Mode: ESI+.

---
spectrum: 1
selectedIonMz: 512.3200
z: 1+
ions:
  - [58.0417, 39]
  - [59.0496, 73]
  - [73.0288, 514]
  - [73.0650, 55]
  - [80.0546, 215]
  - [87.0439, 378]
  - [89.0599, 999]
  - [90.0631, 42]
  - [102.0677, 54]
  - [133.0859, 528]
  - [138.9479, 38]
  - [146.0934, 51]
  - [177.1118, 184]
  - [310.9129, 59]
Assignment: Ranked ion formulas (unconfirmed): C27H46NO8+, score 0.21; C25H47NNaO8+, score 0.12. Small ions: 133.0859 C6H13O3+, 89.0599 C4H9O2+, 87.0439 C4H7O2+, 73.0650 C4H9O+, 73.0288 C3H5O2+, 59.0496 C3H7O+. Commonly read as 133.0859 (polyethylene glycol unit), 89.0599 (polyethylene glycol unit), though other structures fit. Retention 261 s.

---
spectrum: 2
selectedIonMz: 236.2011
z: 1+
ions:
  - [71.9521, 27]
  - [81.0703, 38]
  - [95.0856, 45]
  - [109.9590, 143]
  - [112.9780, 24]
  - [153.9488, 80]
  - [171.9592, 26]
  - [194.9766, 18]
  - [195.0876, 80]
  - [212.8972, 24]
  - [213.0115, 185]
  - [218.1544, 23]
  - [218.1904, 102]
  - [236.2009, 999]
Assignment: Ion formula C15H26NO+; adduct and structure open. A better scan would help confirm this. Retention 262 s.

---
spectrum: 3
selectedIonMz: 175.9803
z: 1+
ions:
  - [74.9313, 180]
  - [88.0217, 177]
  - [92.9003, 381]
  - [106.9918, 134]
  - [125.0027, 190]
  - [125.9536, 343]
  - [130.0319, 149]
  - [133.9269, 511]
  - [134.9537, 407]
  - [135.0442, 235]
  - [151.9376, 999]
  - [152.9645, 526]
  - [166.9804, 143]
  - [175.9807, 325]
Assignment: Likely inorganic or metal-containing ion. Estimated probability 0.80. Retention 266 s.

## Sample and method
MS platform: Q Exactive
Sample: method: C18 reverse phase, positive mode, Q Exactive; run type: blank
Dataset: ONR Primary - plasma
Keywords: sleep, GNPS, plasma, metabolomics
Accession: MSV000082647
